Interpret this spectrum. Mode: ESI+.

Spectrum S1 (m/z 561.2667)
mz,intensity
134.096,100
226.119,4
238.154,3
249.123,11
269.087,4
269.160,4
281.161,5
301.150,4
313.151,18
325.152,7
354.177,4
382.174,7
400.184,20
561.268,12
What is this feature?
Small ions: 134.096 C9H12N+. It comes off at 3.3 min.

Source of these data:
Organism: Amycolatopsis japonicum
Instrument: Orbitrap ID-X
Preparation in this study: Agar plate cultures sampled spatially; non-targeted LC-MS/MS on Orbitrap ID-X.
This injection: setting: agar plate
Study: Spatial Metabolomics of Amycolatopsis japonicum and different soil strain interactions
